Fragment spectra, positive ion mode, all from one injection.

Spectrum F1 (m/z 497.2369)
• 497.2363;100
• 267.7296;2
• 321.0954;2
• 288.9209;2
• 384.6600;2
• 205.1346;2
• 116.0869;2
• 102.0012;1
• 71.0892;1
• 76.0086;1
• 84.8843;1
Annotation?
Ion formula probably C20H42KO11+. This ion alone may not settle the call. CE 20.

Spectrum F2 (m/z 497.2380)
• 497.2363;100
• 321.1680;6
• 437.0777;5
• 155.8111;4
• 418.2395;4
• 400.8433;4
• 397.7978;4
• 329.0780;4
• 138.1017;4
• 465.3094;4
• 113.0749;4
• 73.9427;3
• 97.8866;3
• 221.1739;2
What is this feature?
Ion formula probably C20H42KO11+. This ion alone may not settle the call. CE 20.

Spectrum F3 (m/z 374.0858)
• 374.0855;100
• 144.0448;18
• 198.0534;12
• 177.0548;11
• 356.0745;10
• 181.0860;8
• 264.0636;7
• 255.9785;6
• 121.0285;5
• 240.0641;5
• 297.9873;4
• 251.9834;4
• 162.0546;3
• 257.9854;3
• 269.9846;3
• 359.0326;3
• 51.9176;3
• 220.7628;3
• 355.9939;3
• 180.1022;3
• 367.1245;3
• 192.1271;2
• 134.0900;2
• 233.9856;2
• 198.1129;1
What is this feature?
Losses from the precursor: H2O to 356.0745, C6H8O6 to 198.0534. Tentative formulas, best first: C11H21NO11P+ (score 0.63, explains 56%); C16H17NNaO8+ (score 0.24, explains 56%). If C11H21NO11P+: assigned ions: 356.0745 C11H19NO10P+, 264.0636 C9H15NO6P+, 240.0641 C7H15NO6P+, 198.1129 C10H16NO3+, 198.0534 C5H13NO5P+, 181.0860 C10H13O3+, 180.1022 C10H14NO2+, 177.0548 C10H9O3+, 162.0546 C9H8NO2+, 144.0448 C9H6NO+, 121.0285 C7H5O2+. CE 25.

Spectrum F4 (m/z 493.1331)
• 317.1002;100 = C15H18NaO6+
• 493.1310;7 = C21H26NaO12+ (precursor)
• 317.0662;3
• 198.0911;3
Identity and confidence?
C21H26NaO12+; most likely C21H26O12 as [M+Na]+. No structure assigned. A better scan would help confirm this. Estimated probability 0.70. CE 20.

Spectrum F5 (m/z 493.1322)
• 317.1004;100 = C15H18NaO6+
• 493.1328;4 = C21H26NaO12+ (precursor)
• 198.0913;3
• 178.2268;3
Identity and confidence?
Ion formula probably C21H26NaO12+. Estimated probability 0.85. CE 20.

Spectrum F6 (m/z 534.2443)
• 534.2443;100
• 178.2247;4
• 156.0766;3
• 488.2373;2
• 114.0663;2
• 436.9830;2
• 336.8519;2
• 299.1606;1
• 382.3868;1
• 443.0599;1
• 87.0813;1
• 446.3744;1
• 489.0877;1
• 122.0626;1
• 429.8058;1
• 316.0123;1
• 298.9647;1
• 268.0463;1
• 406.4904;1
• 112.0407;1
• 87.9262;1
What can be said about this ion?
Low-mass fragments fit 156.0766 C6H10N3O2+, 114.0663 C4H8N3O+. CE 20.

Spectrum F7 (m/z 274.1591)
• 196.1119;100 = C14H14N+ (C6H6 lost)
• 274.1584;44 = C20H20N+ (precursor)
• 105.0700;12 = C8H9+
• 181.0885;12 = C13H11N+•
• 241.9144;10
• 250.9382;9
• 84.9598;6
• 213.9196;6
• 178.2256;5
• 269.9093;4
• 212.9210;3
• 117.0849;3
• 180.0801;3
• 259.9243;3
• 191.9776;2
What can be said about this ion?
C20H20N+; most likely C20H19N as [M+H]+. No structure assigned. A better scan would help confirm this. Estimated probability 0.92. CE 25.
Ranked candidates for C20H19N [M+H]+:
  N-phenyl-2-(1-phenylethyl)aniline, CC(c1ccccc1)c1ccccc1Nc1ccccc1 0.36
  CC(c1ccccc1)c1cccc(-c2ccccc2)c1N (in silico) 0.07
  none of these 0.57

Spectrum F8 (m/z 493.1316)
• 317.0997;100 = C15H18NaO6+
• 198.0913;6
• 493.1309;6 = C21H26NaO12+ (precursor)
• 103.0392;4
• 133.0861;3
• 89.0599;3
Best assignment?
Ion formula probably C21H26NaO12+. Estimated probability 0.85. CE 20.

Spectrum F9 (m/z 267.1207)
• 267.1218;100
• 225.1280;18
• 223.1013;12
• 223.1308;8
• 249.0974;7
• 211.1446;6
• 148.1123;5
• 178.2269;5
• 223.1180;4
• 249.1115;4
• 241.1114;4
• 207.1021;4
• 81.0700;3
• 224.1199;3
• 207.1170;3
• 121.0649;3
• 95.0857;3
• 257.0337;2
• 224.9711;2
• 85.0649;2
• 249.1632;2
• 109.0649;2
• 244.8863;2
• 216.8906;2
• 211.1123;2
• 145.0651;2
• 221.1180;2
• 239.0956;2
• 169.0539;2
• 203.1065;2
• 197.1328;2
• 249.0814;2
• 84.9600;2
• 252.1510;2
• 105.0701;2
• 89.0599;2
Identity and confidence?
Ion formula probably C12H20NaO5+. A better scan would help confirm this. CE 25.

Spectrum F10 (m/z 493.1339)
• 317.1003;100 = C15H18NaO6+
• 317.1502;10
• 493.1335;6 = C21H26NaO12+ (precursor)
• 318.0534;4
• 114.1067;3
• 371.8631;2
• 421.1284;2
• 147.9897;2
• 85.9380;2
• 70.0211;2
Identity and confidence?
C21H26NaO12+; most likely C21H26O12 as [M+Na]+. No structure assigned. A better scan would help confirm this. Estimated probability 0.70. CE 20.

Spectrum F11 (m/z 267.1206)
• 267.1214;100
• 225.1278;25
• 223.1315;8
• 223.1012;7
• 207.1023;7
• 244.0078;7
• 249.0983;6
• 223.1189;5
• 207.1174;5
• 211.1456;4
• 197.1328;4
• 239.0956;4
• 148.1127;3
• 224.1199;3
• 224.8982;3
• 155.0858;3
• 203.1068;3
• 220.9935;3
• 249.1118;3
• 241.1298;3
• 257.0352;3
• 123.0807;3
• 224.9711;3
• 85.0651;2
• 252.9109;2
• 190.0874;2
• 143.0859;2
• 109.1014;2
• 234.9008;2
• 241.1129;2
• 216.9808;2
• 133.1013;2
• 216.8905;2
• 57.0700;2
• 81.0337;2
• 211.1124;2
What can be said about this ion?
Ion formula probably C12H20NaO5+. A better scan would help confirm this. CE 25.

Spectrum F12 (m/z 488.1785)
• 277.1076;100 = C15H17O5+
• 259.0963;4
• 296.8716;2
• 308.1419;2
Which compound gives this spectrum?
C21H30NO12+; most likely C21H26O12 as [M+NH4]+. No structure assigned. A better scan would help confirm this. Estimated probability 0.89. CE 20.

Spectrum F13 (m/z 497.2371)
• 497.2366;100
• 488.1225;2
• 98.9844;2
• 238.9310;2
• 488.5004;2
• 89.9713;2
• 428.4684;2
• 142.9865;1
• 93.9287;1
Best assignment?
Ion formula probably C20H42KO11+. This ion alone may not settle the call. CE 20.

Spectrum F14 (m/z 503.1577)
• 327.1264;100 = C19H20ClN2O+
• 503.1587;73 = C25H28ClN2O7+ (precursor)
• 299.0625;4
• 275.1309;4
• 492.5227;2
• 415.0362;2
• 370.1505;2
• 76.9024;2
• 204.0082;2
• 133.0864;2
What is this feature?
[M+H]+ of C25H27ClN2O7; a weak lead is O=C(O)C1OC(Oc2cnc3c(c2)CCc2cc(Cl)ccc2C3=C2CCNCC2)C(O)C(O)C1O or something close to it. Estimated probability 0.69. CE 20.
Ranked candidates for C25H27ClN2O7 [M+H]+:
  O=C(O)C1OC(Oc2cnc3c(c2)CCc2cc(Cl)ccc2C3=C2CCNCC2)C(O)C(O)C1O 0.69
  none of these 0.31

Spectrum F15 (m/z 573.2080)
• 573.2086;100 = C28H33N2O11+ (precursor)
• 397.1768;81 = C22H25N2O5+
• 555.1976;73 = C28H31N2O10+ (H2O lost)
• 527.2025;46 = C27H31N2O9+ (CH2O2 lost)
• 366.1186;13 = C17H20NO8+
• 509.1936;11 = C27H29N2O8+ (CH2O2 + H2O lost)
• 351.1705;11 = C21H23N2O3+
• 397.1523;9 = C22H23NO6+•
• 197.0337;5
• 101.0915;5
• 547.5464;5
• 424.9523;5
• 466.1493;5 = C25H24NO8+
• 180.1281;5
• 244.1482;5
• 251.0416;5
• 229.8649;5
• 199.9435;5
• 325.6724;5
• 521.5214;4
• 238.8491;4
• 198.1581;4
• 199.9541;4
• 280.2461;4
• 337.2132;3
• 124.9284;2
What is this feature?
[M+H]+ of C28H32N2O11; a weak lead is O=C(CN1C(=O)C(NC(CCc2ccccc2)C(=O)O)CCc2ccccc21)OC1OC(C(=O)O)C(O)C(O)C1O or something close to it. Estimated probability 0.55. CE 20.
Ranked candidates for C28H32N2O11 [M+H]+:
  O=C(CN1C(=O)C(NC(CCc2ccccc2)C(=O)O)CCc2ccccc21)OC1OC(C(=O)O)C(O)C(O)C1O 0.55
  O=C(O)CN1C(=O)C(NC(CCc2ccccc2)C(=O)OC2OC(C(=O)O)C(O)C(O)C2O)CCc2ccccc21 (in silico) 0.04
  none of these 0.41

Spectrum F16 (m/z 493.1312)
• 317.0996;100 = C15H18NaO6+
• 317.1491;15
• 493.1306;4 = C21H26NaO12+ (precursor)
What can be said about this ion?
C21H26NaO12+; most likely C21H26O12 as [M+Na]+. No structure assigned. Estimated probability 0.75. CE 20.

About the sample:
Source given for the study: Homo sapiens
Project: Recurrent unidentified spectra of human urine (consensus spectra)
